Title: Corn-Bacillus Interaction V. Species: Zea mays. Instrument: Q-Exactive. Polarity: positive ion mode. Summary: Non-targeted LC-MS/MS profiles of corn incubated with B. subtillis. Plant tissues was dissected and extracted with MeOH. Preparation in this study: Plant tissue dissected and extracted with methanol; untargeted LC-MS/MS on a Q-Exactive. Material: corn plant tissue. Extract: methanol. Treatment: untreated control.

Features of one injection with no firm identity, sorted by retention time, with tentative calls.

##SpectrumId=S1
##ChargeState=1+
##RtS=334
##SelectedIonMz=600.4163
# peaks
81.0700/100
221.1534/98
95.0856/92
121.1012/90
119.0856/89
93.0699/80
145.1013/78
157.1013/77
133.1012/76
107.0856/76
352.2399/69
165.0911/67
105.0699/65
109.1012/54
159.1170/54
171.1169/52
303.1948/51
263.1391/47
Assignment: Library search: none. Candidate ion formulas, none certain: C36H59NO4P+ (score 0.09, explains 100%). Small ions: 171.1169 C13H15+, 159.1170 C12H15+, 157.1013 C12H13+, 145.1013 C11H13+, 133.1012 C10H13+, 121.1012 C9H13+, 119.0856 C9H11+, 109.1012 C8H13+, 107.0856 C8H11+, 105.0699 C8H9+, 95.0856 C7H11+, 93.0699 C7H9+, 81.0700 C6H9+.

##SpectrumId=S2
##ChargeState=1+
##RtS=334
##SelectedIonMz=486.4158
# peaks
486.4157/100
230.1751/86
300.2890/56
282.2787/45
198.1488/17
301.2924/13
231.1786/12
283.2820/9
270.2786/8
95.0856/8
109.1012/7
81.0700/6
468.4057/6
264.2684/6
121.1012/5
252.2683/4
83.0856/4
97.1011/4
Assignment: A weak lead: Cer 28:1;O4, C28H55NO5, [M+H]+. Estimated probability 0.54.
Peak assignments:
  486.4157 C28H56NO5+ precursor
  468.4057 C28H54NO4+ (H2O lost)
  300.2890 C18H38NO2+
  282.2787 C18H36NO+
  270.2786 C17H36NO+
  264.2684 C18H34N+
  252.2683 C17H34N+
  230.1751 C12H24NO3+
  198.1488 C11H20NO2+
  121.1012 C9H13+
  109.1012 C8H13+
  97.1011 C7H13+
  95.0856 C7H11+
  83.0856 C6H11+
  81.0700 C6H9+

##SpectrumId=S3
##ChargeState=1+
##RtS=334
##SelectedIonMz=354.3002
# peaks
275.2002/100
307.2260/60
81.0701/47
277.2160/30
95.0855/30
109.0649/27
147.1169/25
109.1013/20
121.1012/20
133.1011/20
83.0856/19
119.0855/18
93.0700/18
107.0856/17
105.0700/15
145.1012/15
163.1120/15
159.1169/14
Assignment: Likely formula C21H36O3 ([M+NH4]+, ion C21H40NO3+). Estimated probability 0.82.
Peak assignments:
  277.2160 C18H29O2+ (C3H11NO lost)
  163.1120 C11H15O+
  159.1169 C12H15+
  147.1169 C11H15+
  145.1012 C11H13+
  133.1011 C10H13+
  121.1012 C9H13+
  119.0855 C9H11+
  109.1013 C8H13+
  109.0649 C7H9O+
  107.0856 C8H11+
  105.0700 C8H9+
  95.0855 C7H11+
  93.0700 C7H9+
  83.0856 C6H11+
  81.0701 C6H9+

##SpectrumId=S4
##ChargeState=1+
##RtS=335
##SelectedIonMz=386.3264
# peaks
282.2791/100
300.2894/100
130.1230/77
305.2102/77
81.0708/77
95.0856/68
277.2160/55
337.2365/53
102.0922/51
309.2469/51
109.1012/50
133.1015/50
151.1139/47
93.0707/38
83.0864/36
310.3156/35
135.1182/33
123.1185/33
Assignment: Tentative composition C22H44NO4+. This scan alone may not settle the call. Estimated probability 0.80.
Peak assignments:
  300.2894 C18H38NO2+ (C4H6O2 lost)
  282.2791 C18H36NO+
  133.1015 C10H13+
  130.1230 C7H16NO+
  109.1012 C8H13+
  102.0922 C5H12NO+
  95.0856 C7H11+
  93.0707 C7H9+
  83.0864 C6H11+
  81.0708 C6H9+

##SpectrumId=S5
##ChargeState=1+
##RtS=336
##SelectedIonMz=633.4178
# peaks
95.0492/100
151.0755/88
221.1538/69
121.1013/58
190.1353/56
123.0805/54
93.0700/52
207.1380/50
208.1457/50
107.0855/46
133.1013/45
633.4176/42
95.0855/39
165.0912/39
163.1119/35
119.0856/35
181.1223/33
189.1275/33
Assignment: Likely formula C31H62O11 ([M+Na]+, ion C31H62NaO11+). This ion alone may not settle the call. Estimated probability 0.77.
Peak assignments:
  633.4176 C31H62NaO11+ precursor
  221.1538 C14H21O2+
  208.1457 C13H20O2+•
  207.1380 C13H19O2+
  190.1353 C13H18O+•
  189.1275 C13H17O+
  181.1223 C11H17O2+
  165.0912 C10H13O2+
  163.1119 C11H15O+
  151.0755 C9H11O2+
  133.1013 C10H13+
  123.0805 C8H11O+
  121.1013 C9H13+
  119.0856 C9H11+
  107.0855 C8H11+
  95.0855 C7H11+
  95.0492 C6H7O+
  93.0700 C7H9+

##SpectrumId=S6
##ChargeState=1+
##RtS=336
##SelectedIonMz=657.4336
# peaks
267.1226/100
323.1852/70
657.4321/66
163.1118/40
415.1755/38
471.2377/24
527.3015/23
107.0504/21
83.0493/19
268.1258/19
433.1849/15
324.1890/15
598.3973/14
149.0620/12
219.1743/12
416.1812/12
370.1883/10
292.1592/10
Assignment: [M+H]+ of C39H60O8; best candidate, uncertain: CC(C)(C)c1cc(CCC(=O)OCC(CO)(CO)COC(=O)CCc2cc(C(C)(C)C)c(O)c(C(C)(C)C)c2)cc(C(C)(C)C)c1O. Likely class: Benzene and substituted derivatives. Estimated probability 0.61.
Candidates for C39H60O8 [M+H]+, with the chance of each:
  CC(C)(C)c1cc(CCC(=O)OCC(CO)(CO)COC(=O)CCc2cc(C(C)(C)C)c(O)c(C(C)(C)C)c2)cc(C(C)(C)C)c1O 0.61
  CC(C)(C)c1cc(CCC(=O)OCC(C)(COC(=O)CCc2cc(C(C)(C)C)c(O)c(C(C)(C)C)c2)C(O)O)cc(C(C)(C)C)c1O 0.07
  something else 0.32
Peak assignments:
  657.4321 C39H61O8+ precursor
  527.3015 C31H43O7+
  471.2377 C27H35O7+
  433.1849 C23H29O8+
  415.1755 C23H27O7+
  323.1852 C18H27O5+
  267.1226 C14H19O5+
  219.1743 C15H23O+
  163.1118 C11H15O+
  83.0493 C5H7O+

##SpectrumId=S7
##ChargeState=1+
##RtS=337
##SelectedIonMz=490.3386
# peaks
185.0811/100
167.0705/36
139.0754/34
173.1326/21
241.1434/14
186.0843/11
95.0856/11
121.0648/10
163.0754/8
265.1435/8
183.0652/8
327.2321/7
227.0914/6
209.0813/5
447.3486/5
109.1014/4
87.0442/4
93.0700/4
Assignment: Likely formula C25H44O8 ([M+NH4]+, ion C25H48NO8+). Estimated probability 0.88.
Peak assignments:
  327.2321 C22H31O2+
  265.1435 C15H21O4+
  241.1434 C13H21O4+
  227.0914 C11H15O5+
  209.0813 C11H13O4+
  185.0811 C9H13O4+
  183.0652 C9H11O4+
  173.1326 C13H17+
  167.0705 C9H11O3+
  163.0754 C10H11O2+
  139.0754 C8H11O2+
  121.0648 C8H9O+
  109.1014 C8H13+
  95.0856 C7H11+
  87.0442 C4H7O2+

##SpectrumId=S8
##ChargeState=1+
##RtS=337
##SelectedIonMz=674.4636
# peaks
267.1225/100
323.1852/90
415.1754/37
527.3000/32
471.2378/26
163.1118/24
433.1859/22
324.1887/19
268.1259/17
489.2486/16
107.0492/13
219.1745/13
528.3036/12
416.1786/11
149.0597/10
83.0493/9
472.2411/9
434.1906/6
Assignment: [M+NH4]+ of C39H60O8, probably CC(C)(C)c1cc(CCC(=O)OCC(CO)(CO)COC(=O)CCc2cc(C(C)(C)C)c(O)c(C(C)(C)C)c2)cc(C(C)(C)C)c1O. Estimated probability 0.75.
Candidates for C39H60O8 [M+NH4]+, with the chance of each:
  CC(C)(C)c1cc(CCC(=O)OCC(CO)(CO)COC(=O)CCc2cc(C(C)(C)C)c(O)c(C(C)(C)C)c2)cc(C(C)(C)C)c1O 0.75
  something else 0.25
Peak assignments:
  489.2486 C27H37O8+
  433.1859 C23H29O8+
  323.1852 C18H27O5+
  267.1225 C14H19O5+
  219.1745 C15H23O+ (piece *Cc1cc(C(C)(C)C)c(O)c(C(C)(C)C)c1)
  163.1118 C11H15O+
  149.0597 C9H9O2+
  107.0492 C7H7O+ hydroxybenzyl
  83.0493 C5H7O+

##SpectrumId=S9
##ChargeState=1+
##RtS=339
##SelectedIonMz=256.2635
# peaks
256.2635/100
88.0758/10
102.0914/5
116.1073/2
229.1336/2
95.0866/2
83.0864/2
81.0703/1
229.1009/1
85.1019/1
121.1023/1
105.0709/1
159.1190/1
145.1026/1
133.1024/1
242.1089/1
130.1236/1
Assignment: Likely Palmitamide, CCCCCCCCCCCCCCCC(N)=O or a close isomer (C16H33NO, [M+H]+). Likely class: Fatty Acyls. Estimated probability 0.75.
Candidates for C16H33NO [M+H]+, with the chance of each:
  Palmitamide, CCCCCCCCCCCCCCCC(N)=O 0.75
  something else 0.25
Peak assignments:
  256.2635 C16H34NO+ precursor
  130.1236 C7H16NO+
  121.1023 C9H13+
  116.1073 C6H14NO+
  102.0914 C5H12NO+
  95.0866 C7H11+
  88.0758 C4H10NO+
  85.1019 C6H13+
  83.0864 C6H11+
  81.0703 C6H9+

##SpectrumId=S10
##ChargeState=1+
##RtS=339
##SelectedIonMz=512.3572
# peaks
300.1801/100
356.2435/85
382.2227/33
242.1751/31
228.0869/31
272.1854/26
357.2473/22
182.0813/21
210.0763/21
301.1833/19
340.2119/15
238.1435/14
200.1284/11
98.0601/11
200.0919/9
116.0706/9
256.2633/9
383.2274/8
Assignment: Likely formula C28H49NO7 ([M+H]+, ion C28H50NO7+). This scan alone may not settle the call. Estimated probability 0.71.
Peak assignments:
  382.2227 C20H32NO6+
  356.2435 C19H34NO5+
  340.2119 C18H30NO5+
  300.1801 C15H26NO5+
  272.1854 C14H26NO4+
  256.2633 C16H34NO+
  242.1751 C13H24NO3+
  238.1435 C13H20NO3+
  228.0869 C10H14NO5+
  210.0763 C10H12NO4+
  200.1284 C10H18NO3+
  200.0919 C9H14NO4+
  182.0813 C9H12NO3+
  116.0706 C5H10NO2+
  98.0601 C5H8NO+

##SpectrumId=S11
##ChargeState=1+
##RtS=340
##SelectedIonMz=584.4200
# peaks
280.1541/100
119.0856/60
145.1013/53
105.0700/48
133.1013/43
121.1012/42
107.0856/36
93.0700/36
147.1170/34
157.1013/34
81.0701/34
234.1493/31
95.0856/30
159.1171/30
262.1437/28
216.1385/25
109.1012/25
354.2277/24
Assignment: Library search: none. Candidate ion formulas, none certain: C32H58NO8+ (score 0.12, explains 100%). Small ions: 159.1171 C12H15+, 157.1013 C12H13+, 147.1170 C11H15+, 145.1013 C11H13+, 133.1013 C10H13+, 121.1012 C9H13+, 119.0856 C9H11+, 109.1012 C8H13+, 107.0856 C8H11+, 105.0700 C8H9+, 95.0856 C7H11+, 93.0700 C7H9+, 81.0701 C6H9+.

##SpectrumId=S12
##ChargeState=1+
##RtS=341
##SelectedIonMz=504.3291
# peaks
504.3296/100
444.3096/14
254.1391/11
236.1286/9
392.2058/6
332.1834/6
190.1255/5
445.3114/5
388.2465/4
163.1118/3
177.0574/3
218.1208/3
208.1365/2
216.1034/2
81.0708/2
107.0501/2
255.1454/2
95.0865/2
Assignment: Tentative composition C27H47NNaO6+. This scan alone may not settle the call. Estimated probability 0.77.
Peak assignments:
  504.3296 C27H47NNaO6+ precursor
  444.3096 C25H43NNaO4+ (C2H4O2 lost)
  392.2058 C19H31NNaO6+
  388.2465 C21H35NNaO4+
  332.1834 C17H27NNaO4+
  254.1391 C13H20NO4+
  236.1286 C13H18NO3+
  216.1034 C13H14NO2+
  177.0574 C13H7N+•
  163.1118 C11H15O+
  107.0501 C7H7O+
  95.0865 C7H11+
  81.0708 C6H9+

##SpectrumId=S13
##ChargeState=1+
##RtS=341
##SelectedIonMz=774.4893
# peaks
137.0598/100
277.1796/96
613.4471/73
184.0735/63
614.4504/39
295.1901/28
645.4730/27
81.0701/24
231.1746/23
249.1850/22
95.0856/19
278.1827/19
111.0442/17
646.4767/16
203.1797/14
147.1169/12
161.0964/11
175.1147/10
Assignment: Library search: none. Formula: undetermined. Small ions: 147.1169 C11H15+, 95.0856 C7H11+, 81.0701 C6H9+.

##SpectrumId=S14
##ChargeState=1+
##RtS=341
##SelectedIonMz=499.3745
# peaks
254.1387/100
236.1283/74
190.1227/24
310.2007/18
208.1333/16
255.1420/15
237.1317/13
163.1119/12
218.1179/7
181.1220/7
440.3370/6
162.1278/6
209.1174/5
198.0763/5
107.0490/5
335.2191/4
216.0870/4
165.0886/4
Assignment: Tentative composition C27H51N2O6+. Estimated probability 0.61.
Peak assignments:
  440.3370 C25H46NO5+ (C2H5NO lost)
  335.2191 C15H31N2O6+
  310.2007 C17H28NO4+
  254.1387 C13H20NO4+
  236.1283 C13H18NO3+
  218.1179 C13H16NO2+
  216.0870 C9H14NO5+
  209.1174 C12H17O3+
  208.1333 C12H18NO2+
  198.0763 C9H12NO4+
  190.1227 C12H16NO+
  181.1220 C11H17O2+
  163.1119 C11H15O+
  162.1278 C11H16N+
  107.0490 C7H7O+

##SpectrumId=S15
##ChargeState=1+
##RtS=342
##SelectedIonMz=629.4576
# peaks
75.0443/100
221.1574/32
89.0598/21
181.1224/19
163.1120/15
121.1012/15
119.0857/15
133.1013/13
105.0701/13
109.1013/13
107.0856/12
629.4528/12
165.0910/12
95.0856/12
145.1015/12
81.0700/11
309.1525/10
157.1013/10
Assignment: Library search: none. Formula: undetermined. Small ions: 157.1013 C12H13+, 145.1015 C11H13+, 133.1013 C10H13+, 121.1012 C9H13+, 119.0857 C9H11+, 109.1013 C8H13+, 107.0856 C8H11+, 105.0701 C8H9+, 95.0856 C7H11+, 89.0598 C4H9O2+, 81.0700 C6H9+, 75.0443 C3H7O2+.
